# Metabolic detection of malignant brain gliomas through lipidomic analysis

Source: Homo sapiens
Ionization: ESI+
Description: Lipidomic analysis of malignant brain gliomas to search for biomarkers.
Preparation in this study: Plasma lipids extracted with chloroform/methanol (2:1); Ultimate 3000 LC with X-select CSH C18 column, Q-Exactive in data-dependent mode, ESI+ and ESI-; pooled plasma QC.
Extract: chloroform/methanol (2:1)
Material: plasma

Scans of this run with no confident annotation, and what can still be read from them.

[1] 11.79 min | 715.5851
57.0707 11 = C4H9+
59.0612 2
67.0550 4 = C5H7+
69.0706 5 = C5H9+
71.0863 6 = C5H11+
73.0291 4 = C3H5O2+
81.0706 6 = C6H9+
83.0864 2 = C6H11+
85.1017 2 = C6H13+
95.0861 7 = C7H11+
97.1018 2 = C7H13+
109.1017 5 = C8H13+
127.1123 8 = C8H15O+
282.2800 2
437.3633 2
461.3612 2 = C27H50NaO4+
549.4907 2 = C35H65O4+ (C8H15NaO2 lost)
715.5847 100 = precursor
Best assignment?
Best ion formula, uncertain: C43H80NaO6+.

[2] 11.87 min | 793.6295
57.0706 3 = C4H9+
67.0550 11 = C5H7+
69.0706 2 = C5H9+
71.0862 4 = C5H11+
74.0971 16
79.0550 3 = C6H7+
81.0705 15 = C6H9+
85.1019 3 = C6H13+
93.0704 4 = C7H9+
95.0860 13 = C7H11+
107.0860 3 = C8H11+
109.1015 4 = C8H13+
155.1433 3 = C10H19O+
491.4100 7
513.3928 8 = C31H54NaO4+
599.5028 3
621.4846 4 = C39H66NaO4+ (C10H20O2 lost)
793.6309 100 = precursor
What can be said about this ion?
Best ion formula, uncertain: C49H86NaO6+. Confidence 0.88.

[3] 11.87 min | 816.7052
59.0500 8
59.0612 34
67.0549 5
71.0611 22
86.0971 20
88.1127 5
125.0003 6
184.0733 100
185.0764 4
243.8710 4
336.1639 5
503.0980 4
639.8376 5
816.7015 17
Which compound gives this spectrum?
By mass alone: 86.0971 C5H12N+, 71.0611 C3H7N2+, 59.0612 C2H7N2+, 59.0500 C3H7O+. Formula: undetermined. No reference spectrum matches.

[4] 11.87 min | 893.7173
67.0552 9 = C5H7+
69.0708 2 = C5H9+
71.0865 2 = C5H11+
79.0551 3 = C6H7+
81.0706 14 = C6H9+
88.1130 5
91.9297 5
93.0707 5 = C7H9+
95.0859 12 = C7H11+
109.1018 3 = C8H13+
293.2101 3 = C16H30NaO3+
319.2245 22 = C18H32NaO3+
597.4827 2
611.4657 7 = C37H64NaO5+
613.4764 10
637.4819 12 = C39H66NaO5+
638.4845 2
893.7206 100 = precursor
Best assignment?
Best ion formula, uncertain: C55H98NaO7+.

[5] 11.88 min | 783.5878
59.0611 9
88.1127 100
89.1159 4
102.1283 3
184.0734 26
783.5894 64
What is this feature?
Best ion formula, uncertain: C47H84KO6+. Another ion of the same compound would help confirm this. Some main peaks are unassigned, so the spectrum may be mixed.

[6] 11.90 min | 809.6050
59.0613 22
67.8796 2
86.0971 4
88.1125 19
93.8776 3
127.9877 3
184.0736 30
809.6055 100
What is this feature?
By mass alone: 88.1125 C5H14N+, 86.0971 C5H12N+, 59.0613 C2H7N2+. Formula: undetermined. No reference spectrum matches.

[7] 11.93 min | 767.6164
57.0706 6 = C4H9+
59.0612 17
67.0549 5 = C5H7+
69.0705 2 = C5H9+
71.0863 6 = C5H11+
74.0971 2
81.0704 6 = C6H9+
85.1017 4 = C6H13+
88.1128 8
93.0705 5 = C7H9+
95.0860 6 = C7H11+
102.1282 7
109.1017 2 = C8H13+
155.1429 2 = C10H19O+
467.4091 2
485.3567 2
489.3951 4
767.6152 100 = precursor
Which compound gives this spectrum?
Ion formula C47H84NaO6+; adduct and structure open. Class: Glycerolipids. This scan alone may not settle the call. Confidence 0.93.

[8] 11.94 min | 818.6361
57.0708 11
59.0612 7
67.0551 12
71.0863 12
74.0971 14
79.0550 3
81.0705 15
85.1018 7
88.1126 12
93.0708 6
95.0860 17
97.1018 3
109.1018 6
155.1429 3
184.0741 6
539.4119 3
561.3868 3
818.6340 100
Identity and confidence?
By mass alone: 109.1018 C8H13+, 97.1018 C7H13+, 95.0860 C7H11+, 93.0708 C7H9+, 88.1126 C5H14N+, 85.1018 C6H13+, 81.0705 C6H9+, 79.0550 C6H7+, 74.0971 C4H12N+, 71.0863 C5H11+, 67.0551 C5H7+, 59.0612 C2H7N2+, 57.0708 C4H9+. Formula: undetermined. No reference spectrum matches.

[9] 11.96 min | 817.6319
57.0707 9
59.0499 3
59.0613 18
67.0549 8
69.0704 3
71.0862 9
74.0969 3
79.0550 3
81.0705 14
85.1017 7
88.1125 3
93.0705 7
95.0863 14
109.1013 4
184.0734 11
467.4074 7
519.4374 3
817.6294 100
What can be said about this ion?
By mass alone: 109.1013 C8H13+, 95.0863 C7H11+, 93.0705 C7H9+, 88.1125 C5H14N+, 85.1017 C6H13+, 81.0705 C6H9+, 79.0550 C6H7+, 74.0969 C4H12N+, 71.0862 C5H11+, 69.0704 C5H9+, 67.0549 C5H7+, 59.0613 C2H7N2+, 59.0499 C3H7O+, 57.0707 C4H9+. Formula: undetermined. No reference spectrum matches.

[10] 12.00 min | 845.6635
59.0613 9
67.0552 10 = C5H7+
69.0707 7 = C5H9+
71.0862 2 = C5H11+
74.0973 9
79.0551 4 = C6H7+
81.0705 14 = C6H9+
83.0863 4 = C6H11+
88.1129 14
93.0707 7 = C7H9+
95.0861 12 = C7H11+
102.1284 2
107.0863 3 = C8H11+
109.1020 8 = C8H13+
121.1021 7 = C9H13+
545.4630 3
687.6790 2
845.6627 100 = precursor
What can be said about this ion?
Ion formula C53H90NaO6+; adduct and structure open. Class: Glycerolipids. Another ion of the same compound would help confirm this. Confidence 0.97.

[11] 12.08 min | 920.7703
67.0548 56 = C5H7+
79.0548 54 = C6H7+
81.0706 93 = C6H9+
82.8804 51
95.0860 100 = C7H11+
152.9994 50
474.0979 54
527.5479 52
572.2596 55
920.7571 63
Identity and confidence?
Best ion formula, uncertain: C59H102NO6+.

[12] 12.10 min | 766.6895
57.0708 63 = C4H9+
67.0550 65 = C5H7+
69.0706 54 = C5H9+
71.0862 50 = C5H11+
81.0705 100 = C6H9+
83.0863 46 = C6H11+
85.1018 27 = C6H13+
95.0861 85 = C7H11+
109.1017 42 = C8H13+
121.1017 28 = C9H13+
135.1168 28 = C10H15+
465.3934 57 = C29H53O4+
466.3972 100
467.4038 43
493.4231 31
494.4295 53
576.5082 74
577.5093 35
Best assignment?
Best ion formula, uncertain: C47H92NO6+. Class: Glycerolipids. Confidence 0.86.

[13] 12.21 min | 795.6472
59.0612 8
67.0551 9 = C5H7+
69.0706 6 = C5H9+
71.0863 5 = C5H11+
79.0549 2 = C6H7+
81.0706 10 = C6H9+
83.0864 2 = C6H11+
85.1018 3 = C6H13+
88.1127 5
93.0703 2 = C7H9+
95.0861 10 = C7H11+
109.1019 2 = C8H13+
135.1172 2 = C10H15+
155.1433 2 = C10H19O+
491.4084 2 = C29H56NaO4+
493.4283 2 = C31H57O4+
513.3926 2 = C31H54NaO4+
795.6472 100 = precursor
Identity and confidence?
Best ion formula, uncertain: C49H88NaO6+.

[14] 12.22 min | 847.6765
67.0550 10 = C5H7+
69.0707 6 = C5H9+
74.0971 9
79.0549 5 = C6H7+
81.0705 13 = C6H9+
83.0861 5 = C6H11+
93.0704 5 = C7H9+
95.0861 11 = C7H11+
97.1020 3 = C7H13+
102.1283 3
107.0860 3 = C8H11+
109.1017 5 = C8H13+
121.1013 5 = C9H13+
123.1169 3 = C9H15+
135.1169 4 = C10H15+
545.4602 3 = C35H61O4+
567.4360 3
847.6786 100 = precursor
What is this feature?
Best ion formula, uncertain: C53H92NaO6+.

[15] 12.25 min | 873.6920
67.0550 12 = C5H7+
69.0706 6 = C5H9+
74.0971 6
79.0549 5 = C6H7+
81.0705 15 = C6H9+
83.0862 4 = C6H11+
93.0705 8 = C7H9+
95.0860 12 = C7H11+
107.0859 4 = C8H11+
109.1016 6 = C8H13+
121.1015 6 = C9H13+
135.1168 4 = C10H15+
571.4702 3 = C35H64NaO4+
573.4841 3
593.4536 4 = C37H62NaO4+
595.4709 4 = C37H64NaO4+
619.4686 3
873.6935 100 = precursor
Annotation?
Best ion formula, uncertain: C55H94NaO6+.

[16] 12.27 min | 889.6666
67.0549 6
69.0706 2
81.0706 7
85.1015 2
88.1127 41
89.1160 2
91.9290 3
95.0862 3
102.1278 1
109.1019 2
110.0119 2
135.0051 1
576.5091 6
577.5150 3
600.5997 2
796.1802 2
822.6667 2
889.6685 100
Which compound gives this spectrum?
Ion formula C55H94KO6+; adduct and structure open. Another ion of the same compound would help confirm this.

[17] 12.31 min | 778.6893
57.0708 16 = C4H9+
59.0612 17
67.0550 19 = C5H7+
69.0707 11 = C5H9+
71.0863 19 = C5H11+
81.0706 25 = C6H9+
83.0862 13 = C6H11+
85.1019 15 = C6H13+
93.0706 9 = C7H9+
95.0861 33 = C7H11+
97.1017 8 = C7H13+
109.1019 13 = C8H13+
116.1437 100
155.1433 7 = C10H19O+
481.4241 29
491.4096 16 = C31H55O4+
507.4406 8 = C32H59O4+
589.5168 19
Best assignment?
Best ion formula, uncertain: C48H92NO6+. Class: Glycerolipids. This scan alone may not settle the call. Confidence 0.88.

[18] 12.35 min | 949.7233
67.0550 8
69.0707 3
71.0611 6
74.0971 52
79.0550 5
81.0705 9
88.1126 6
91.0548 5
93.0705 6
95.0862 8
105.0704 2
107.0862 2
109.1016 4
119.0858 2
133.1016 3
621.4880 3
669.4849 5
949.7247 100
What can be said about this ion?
Best ion formula, uncertain: C61H98NaO6+.

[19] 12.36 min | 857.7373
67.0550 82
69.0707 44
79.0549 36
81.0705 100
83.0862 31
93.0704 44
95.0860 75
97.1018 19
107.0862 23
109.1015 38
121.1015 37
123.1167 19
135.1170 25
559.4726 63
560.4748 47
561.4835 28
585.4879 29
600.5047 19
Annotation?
Best ion formula, uncertain: C54H98NO6+.

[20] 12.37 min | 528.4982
55.0550 7 = C4H7+
57.0707 79 = C4H9+
59.0612 72
71.0862 100 = C5H11+
85.1018 59 = C6H13+
88.1127 19
91.9359 4
99.1172 8 = C7H15+
101.0602 38 = C5H9O2+
102.1283 6
111.0445 40 = C6H7O2+
113.1328 9 = C8H17+
129.0547 45 = C6H9O3+
147.0650 34 = C6H11O4+
311.2581 52
312.2618 6
329.2679 20
511.4734 25 = C32H63O4+ (NH3 lost)
Annotation?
Ion C32H66NO4+, likely [M+NH4]+ of C32H62O4; structure open. Class: Fatty Acyls. Confidence 0.90.
Possible structures for C32H62O4 [M+NH4]+ (probability): bis(11-methyldodecyl) hexanedioate, CC(C)CCCCCCCCCCOC(=O)CCCCC(=O)OCCCCCCCCCCC(C)C: 0.16; ditridecyl hexanedioate, CCCCCCCCCCCCCOC(=O)CCCCC(=O)OCCCCCCCCCCCCC: 0.12; none of these: 0.72

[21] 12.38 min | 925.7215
67.0551 10 = C5H7+
69.0707 4 = C5H9+
74.0971 19
79.0550 7 = C6H7+
81.0705 8 = C6H9+
83.0863 2 = C6H11+
88.1126 14
91.0548 5 = C7H7+
91.9295 3
93.0705 6 = C7H9+
95.0861 8 = C7H11+
107.0859 2 = C8H11+
109.1021 4 = C8H13+
119.0858 2 = C9H11+
121.1016 2 = C9H13+
123.1173 2 = C9H15+
645.4933 2 = C43H65O4+
925.7247 100 = precursor
Identity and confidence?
Ion formula C59H98NaO6+; adduct and structure open. Class: Glycerolipids. Confidence 0.97.

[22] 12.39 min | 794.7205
57.0707 26 = C4H9+
67.0550 41 = C5H7+
69.0706 53 = C5H9+
71.0863 36 = C5H11+
81.0705 66 = C6H9+
83.0862 43 = C6H11+
85.1018 21 = C6H13+
95.0861 71 = C7H11+
97.1018 25 = C7H13+
109.1017 33 = C8H13+
121.1014 25 = C9H13+
135.1170 20 = C10H15+
493.4250 52 = C31H57O4+
494.4290 100
495.4315 30
521.4553 26
522.4597 49
604.5389 43
Identity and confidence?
Best ion formula, uncertain: C49H96NO6+. Confidence 0.84.

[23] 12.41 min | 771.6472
57.0707 5 = C4H9+
67.0550 6 = C5H7+
69.0706 6 = C5H9+
71.0863 9 = C5H11+
81.0705 8 = C6H9+
83.0861 3 = C6H11+
85.1019 4 = C6H13+
95.0861 11 = C7H11+
97.1021 2 = C7H13+
109.1016 5 = C8H13+
123.1173 3 = C9H15+
155.1436 4 = C10H19O+
467.4081 4 = C27H56NaO4+
493.4243 5 = C29H58NaO4+
494.4283 2
515.4092 4 = C31H56NaO4+
577.5197 3
771.6474 100 = precursor
What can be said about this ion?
Ion C47H88NaO6+, likely [M+Na]+ of C47H88O6; structure open. Class: Glycerolipids. Confidence 0.77.

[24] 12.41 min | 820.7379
57.0707 29 = C4H9+
67.0550 75 = C5H7+
69.0706 56 = C5H9+
71.0863 29 = C5H11+
81.0706 94 = C6H9+
83.0862 41 = C6H11+
93.0704 22 = C7H9+
95.0861 100 = C7H11+
97.1017 28 = C7H13+
109.1016 40 = C8H13+
121.1015 34 = C9H13+
520.4443 27
521.4558 38 = C33H61O4+
522.4595 56
547.4733 39 = C35H63O4+
548.4765 86
549.4786 36
574.4924 42
What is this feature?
Best ion formula, uncertain: C51H98NO6+. Confidence 0.54.

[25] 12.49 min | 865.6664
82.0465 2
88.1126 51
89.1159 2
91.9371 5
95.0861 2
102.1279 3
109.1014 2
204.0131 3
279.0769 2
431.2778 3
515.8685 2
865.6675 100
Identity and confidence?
By mass alone: 102.1279 C6H16N+, 88.1126 C5H14N+. Formula: undetermined. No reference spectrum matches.
